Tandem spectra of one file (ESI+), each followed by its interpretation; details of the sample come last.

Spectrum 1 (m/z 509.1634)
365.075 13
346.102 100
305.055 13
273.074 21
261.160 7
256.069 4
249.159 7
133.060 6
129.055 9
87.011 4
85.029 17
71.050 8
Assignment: Fragments with one fitting formula: 129.055 C6H9O3+, 85.029 C4H5O2+. It comes off at 1.9 min.

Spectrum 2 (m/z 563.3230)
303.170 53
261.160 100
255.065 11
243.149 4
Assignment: Best ion formula, uncertain: C32H43N4O5+. It comes off at 1.9 min.
Assigned peaks: 303.170 C17H23N2O3+; 261.160 C15H21N2O2+; 255.065 C15H11O4+
Structure candidates for C32H42N4O5 [M+H]+, most likely first: O=CNc1cc(C(O)CNCCCCCCOCCCCc2cccc(NC(=O)Nc3ccccc3)c2)ccc1O, p=0.14; none of these, p=0.86

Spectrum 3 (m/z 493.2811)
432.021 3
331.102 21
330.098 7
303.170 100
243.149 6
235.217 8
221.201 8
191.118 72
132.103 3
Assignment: Best ion formula, uncertain: C28H37N4O4+. It comes off at 1.9 min.
Assigned peaks: 303.170 C17H23N2O3+ (loss of C11H14N2O); 243.149 C15H19N2O+; 235.217 C15H27N2+; 221.201 C14H25N2+; 191.118 C11H15N2O+

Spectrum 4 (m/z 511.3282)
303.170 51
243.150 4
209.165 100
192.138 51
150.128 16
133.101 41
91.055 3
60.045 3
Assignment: Fragments with one fitting formula: 150.128 C10H16N+, 133.101 C10H13+. Formula candidates: C29H43N4O4+ 0.34. It comes off at 2.0 min.

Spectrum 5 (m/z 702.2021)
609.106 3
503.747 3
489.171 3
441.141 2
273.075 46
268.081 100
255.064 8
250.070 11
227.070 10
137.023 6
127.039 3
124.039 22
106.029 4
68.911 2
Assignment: Best ion formula, uncertain: C33H36NO16+. It comes off at 2.0 min.
Assigned peaks: 273.075 C15H13O5+; 268.081 C12H14NO6+; 255.064 C15H11O4+; 250.070 C12H12NO5+; 227.070 C14H11O3+; 137.023 C7H5O3+

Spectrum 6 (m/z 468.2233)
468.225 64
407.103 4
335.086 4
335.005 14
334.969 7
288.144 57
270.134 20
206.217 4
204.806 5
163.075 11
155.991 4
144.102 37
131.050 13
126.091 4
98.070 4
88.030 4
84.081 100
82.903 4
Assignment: Best ion formula, uncertain: C23H34NO9+. Another ion of the same compound would help confirm this. It comes off at 2.0 min.
Assigned peaks: 468.225 C23H34NO9+ (precursor); 288.144 C13H22NO6+ (loss of C10H12O3); 270.134 C13H20NO5+ (loss of C10H14O4); 163.075 C10H11O2+; 144.102 C7H14NO2+; 131.050 C9H7O+; 126.091 C7H12NO+; 84.081 C5H10N+

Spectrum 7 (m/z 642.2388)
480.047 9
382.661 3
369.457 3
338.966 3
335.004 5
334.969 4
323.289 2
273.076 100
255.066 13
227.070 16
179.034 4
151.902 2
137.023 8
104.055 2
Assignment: Likely formula C29H36O15 ([M+NH4]+, ion C29H40NO15+). It comes off at 3.1 min.
Assigned peaks: 273.076 C15H13O5+; 255.066 C15H11O4+; 227.070 C14H11O3+; 179.034 C9H7O4+; 137.023 C7H5O3+

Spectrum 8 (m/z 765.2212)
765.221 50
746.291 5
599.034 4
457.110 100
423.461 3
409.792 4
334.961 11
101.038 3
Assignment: Tentatively Troxerutin, CC1OC(OCC2OC(Oc3c(-c4ccc(OCCO)c(OCCO)c4)oc4cc(OCCO)cc(O)c4c3=O)C(O)C(O)C2O)C(O)C(O)C1O or a related isomer (C33H42O19, [M+Na]+). Likely class: Flavonoids. It comes off at 3.1 min.
Assigned peaks: 765.221 C33H42NaO19+ (precursor); 457.110 C21H22NaO10+
Structure candidates for C33H42O19 [M+Na]+, most likely first: Troxerutin, CC1OC(OCC2OC(Oc3c(-c4ccc(OCCO)c(OCCO)c4)oc4cc(OCCO)cc(O)c4c3=O)C(O)C(O)C2O)C(O)C(O)C1O, p=0.61; CC1OC(OC2C(Oc3cc(O)c4c(c3)OC(c3ccc(OC5OC(CO)C(O)C(O)C5O)cc3)CC4=O)OC(CO)C(O)C2O)C(O)C(O)C1O, p=0.05; CC1OC(OCC2OC(Oc3c(-c4ccc(OCCO)c(O)c4)oc4cc(OCCO)cc(OCCO)c4c3=O)C(O)C(O)C2O)C(O)C(O)C1O, p=0.04; none of these, p=0.30

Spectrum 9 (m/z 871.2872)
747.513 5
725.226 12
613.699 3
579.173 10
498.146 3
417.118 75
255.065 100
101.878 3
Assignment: Likely formula C39H50O22 ([M+H]+, ion C39H51O22+). Likely class: Flavonoids. It comes off at 3.4 min.
Assigned peaks: 579.173 C27H31O14+; 417.118 C21H21O9+; 255.065 C15H11O4+
Structure candidates for C39H50O22 [M+H]+, most likely first: CC1OC(OCC2OC(Oc3c(-c4ccc(O)cc4)oc4cc(OC5OC(C)C(O)C(O)C5O)ccc4c3=O)C(OC3OC(C)C(O)C(O)C3O)C(O)C2O)C(O)C(O)C1O, p=0.13; none of these, p=0.87

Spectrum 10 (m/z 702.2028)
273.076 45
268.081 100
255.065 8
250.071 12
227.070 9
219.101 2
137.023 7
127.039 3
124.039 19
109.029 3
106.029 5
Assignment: Best ion formula, uncertain: C33H36NO16+. It comes off at 3.6 min.
Assigned peaks: 273.076 C15H13O5+; 268.081 C12H14NO6+; 255.065 C15H11O4+; 250.071 C12H12NO5+; 227.070 C14H11O3+; 137.023 C7H5O3+

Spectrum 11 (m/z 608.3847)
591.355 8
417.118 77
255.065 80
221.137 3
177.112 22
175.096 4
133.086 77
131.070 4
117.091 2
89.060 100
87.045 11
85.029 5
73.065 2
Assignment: [M+NH4]+ of C26H54O14, probably HO-PEG13-OH, OCCOCCOCCOCCOCCOCCOCCOCCOCCOCCOCCOCCOCCO. Likely class: Organooxygen compounds. It comes off at 4.3 min.
Assigned peaks: 255.065 C15H11O4+; 177.112 C8H17O4+ (*CCOCCOCCOCCO); 133.086 C6H13O3+ (*CCOCCOCCO); 131.070 C6H11O3+; 89.060 C4H9O2+ (*CCOCCO); 87.045 C4H7O2+; 85.029 C4H5O2+
Structure candidates for C26H54O14 [M+NH4]+, most likely first: HO-PEG13-OH, OCCOCCOCCOCCOCCOCCOCCOCCOCCOCCOCCOCCOCCO, p=0.90; none of these, p=0.10

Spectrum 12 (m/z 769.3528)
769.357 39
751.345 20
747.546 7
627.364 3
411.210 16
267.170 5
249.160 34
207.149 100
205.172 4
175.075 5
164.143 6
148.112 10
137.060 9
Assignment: Fragments with one fitting formula: 164.143 C11H18N+, 148.112 C10H14N+, 137.060 C8H9O2+. It comes off at 4.3 min.

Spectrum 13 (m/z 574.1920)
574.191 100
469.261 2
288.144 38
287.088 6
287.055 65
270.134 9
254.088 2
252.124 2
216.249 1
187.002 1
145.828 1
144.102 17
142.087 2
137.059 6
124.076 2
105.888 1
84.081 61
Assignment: Fragments with one fitting formula: 144.102 C7H14NO2+, 84.081 C5H10N+. Commonly read as 84.081 (lysine or pipecolate immonium), though other structures fit. It comes off at 4.4 min.

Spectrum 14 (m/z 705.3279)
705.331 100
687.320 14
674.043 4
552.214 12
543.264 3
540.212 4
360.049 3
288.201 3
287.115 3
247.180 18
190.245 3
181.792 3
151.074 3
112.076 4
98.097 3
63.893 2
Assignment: Formula candidates: C39H47F2N4O4S+ 0.76; C41H45N4O7+ 0.24. If right, neutral C39H46F2N4O4S, [M+H]+. If C39H47F2N4O4S+: fragments: 687.320 C39H45F2N4O3S+, 552.214 C30H32F2N3O3S+, 287.115 C11H16FN4O4+, 247.180 C15H23N2O+, 112.076 C6H10NO+, 98.097 C6H12N+. It comes off at 4.4 min.

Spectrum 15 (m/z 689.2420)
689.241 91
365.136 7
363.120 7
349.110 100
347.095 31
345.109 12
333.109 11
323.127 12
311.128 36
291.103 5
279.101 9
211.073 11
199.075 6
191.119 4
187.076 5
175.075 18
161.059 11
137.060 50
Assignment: Best ion formula, uncertain: C32H42NaO15+. It comes off at 4.6 min.
Assigned peaks: 689.241 C32H42NaO15+ (precursor); 365.136 C20H22NaO5+; 363.120 C20H20NaO5+; 349.110 C12H22NaO10+; 347.095 C12H20NaO10+; 345.109 C20H18NaO4+; 333.109 C19H18NaO4+; 323.127 C20H19O4+; 311.128 C19H19O4+; 279.101 C18H15O3+; 211.073 C12H12NaO2+; 199.075 C13H11O2+; 187.076 C12H11O2+; 175.075 C11H11O2+; 161.059 C10H9O2+; 137.060 C8H9O2+

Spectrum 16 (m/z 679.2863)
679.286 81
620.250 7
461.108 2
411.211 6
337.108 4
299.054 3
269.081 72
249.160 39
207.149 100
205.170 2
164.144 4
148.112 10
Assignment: Best ion formula, uncertain: C36H43N2O11+. It comes off at 4.8 min.
Assigned peaks: 679.286 C36H43N2O11+ (precursor); 620.250 C34H38NO10+ (loss of C2H5NO); 337.108 C20H17O5+; 269.081 C16H13O4+; 249.160 C14H21N2O2+; 207.149 C12H19N2O+; 148.112 C10H14N+

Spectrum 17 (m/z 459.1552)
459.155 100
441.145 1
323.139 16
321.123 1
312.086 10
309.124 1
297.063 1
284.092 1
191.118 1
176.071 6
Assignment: Best ion formula, uncertain: C26H23N2O6+. It comes off at 4.9 min.
Assigned peaks: 459.155 C26H23N2O6+ (precursor); 441.145 C26H21N2O5+ (loss of H2O); 323.139 C19H19N2O3+ (loss of C7H4O3); 321.123 C19H17N2O3+ (loss of C7H6O3); 312.086 C17H14NO5+ (loss of C9H9NO); 309.124 C18H17N2O3+ (loss of C8H6O3); 284.092 C16H14NO4+ (loss of C10H9NO2); 176.071 C10H10NO2+

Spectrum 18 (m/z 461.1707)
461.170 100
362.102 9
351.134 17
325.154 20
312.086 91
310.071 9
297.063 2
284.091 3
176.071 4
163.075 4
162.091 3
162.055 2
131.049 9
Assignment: Likely formula C26H24N2O6 ([M+H]+, ion C26H25N2O6+). It comes off at 5.0 min.
Assigned peaks: 461.170 C26H25N2O6+ (precursor); 362.102 C21H16NO5+ (loss of C5H9NO); 351.134 C20H19N2O4+ (loss of C6H6O2); 325.154 C19H21N2O3+ (loss of C7H4O3); 312.086 C17H14NO5+ (loss of C9H11NO); 310.071 C17H12NO5+ (loss of C9H13NO); 176.071 C10H10NO2+; 163.075 C10H11O2+; 131.049 C9H7O+

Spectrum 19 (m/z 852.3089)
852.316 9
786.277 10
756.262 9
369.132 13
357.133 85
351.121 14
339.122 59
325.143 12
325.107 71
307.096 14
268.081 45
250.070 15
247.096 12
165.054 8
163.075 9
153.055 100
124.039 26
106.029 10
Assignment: Fragments with one fitting formula: 153.055 C8H9O3+, 124.039 C6H6NO2+. It comes off at 5.1 min.

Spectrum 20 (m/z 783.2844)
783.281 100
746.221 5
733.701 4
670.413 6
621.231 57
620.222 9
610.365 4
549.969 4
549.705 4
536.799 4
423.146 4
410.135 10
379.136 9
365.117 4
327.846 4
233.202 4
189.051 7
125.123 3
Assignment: Best ion formula, uncertain: C35H52KO17+. Another ion of the same compound would help confirm this. It comes off at 5.1 min.
Assigned peaks: 783.281 C35H52KO17+ (precursor); 621.231 C29H42KO12+ (loss of C6H10O5); 620.222 C29H41KO12+•; 410.135 C18H27KO8+•; 379.136 C14H28KO9+; 365.117 C25H17O3+

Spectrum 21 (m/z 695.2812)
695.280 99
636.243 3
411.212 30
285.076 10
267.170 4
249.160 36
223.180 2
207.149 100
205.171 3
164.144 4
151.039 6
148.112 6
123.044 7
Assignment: Fragments with one fitting formula: 148.112 C10H14N+, 123.044 C7H7O2+. Formula candidates: C36H43N2O12+ 0.30. It comes off at 5.1 min.

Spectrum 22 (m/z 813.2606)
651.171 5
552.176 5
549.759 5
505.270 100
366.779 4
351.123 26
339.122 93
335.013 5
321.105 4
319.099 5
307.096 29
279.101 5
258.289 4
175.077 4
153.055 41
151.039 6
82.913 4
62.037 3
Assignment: Best ion formula, uncertain: C40H45O18+. It comes off at 5.2 min.
Assigned peaks: 651.171 C33H31O14+ (loss of C7H14O4); 351.123 C21H19O5+; 339.122 C20H19O5+; 307.096 C19H15O4+; 279.101 C18H15O3+; 153.055 C8H9O3+; 151.039 C8H7O3+

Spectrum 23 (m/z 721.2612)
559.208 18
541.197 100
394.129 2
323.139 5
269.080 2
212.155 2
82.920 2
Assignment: Precursor loses C6H10O5 to 559.208, C6H12O6 to 541.197. It comes off at 5.2 min.

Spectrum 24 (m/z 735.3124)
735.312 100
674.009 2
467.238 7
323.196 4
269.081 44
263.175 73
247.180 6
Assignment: Formula candidates: C39H47N2O12+ 0.27. It comes off at 5.2 min.

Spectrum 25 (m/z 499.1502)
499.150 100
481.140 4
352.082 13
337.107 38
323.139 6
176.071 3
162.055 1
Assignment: Best ion formula, uncertain: C28H23N2O7+. It comes off at 5.2 min.
Assigned peaks: 499.150 C28H23N2O7+ (precursor); 481.140 C28H21N2O6+ (loss of H2O); 352.082 C19H14NO6+ (loss of C9H9NO); 337.107 C20H17O5+ (loss of C8H6N2O2); 176.071 C10H10NO2+
Structure candidates for C28H22N2O7 [M+H]+, most likely first: COc1cc2c(O)c3c(c(-c4ccc5c(c4)OCO5)c2cc1OC)C(=O)N(N=Cc1ccccc1O)C3, p=0.12; none of these, p=0.88

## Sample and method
Species: Baptisia tinctoria
Instrument: Orbitrap Fusion
Sample: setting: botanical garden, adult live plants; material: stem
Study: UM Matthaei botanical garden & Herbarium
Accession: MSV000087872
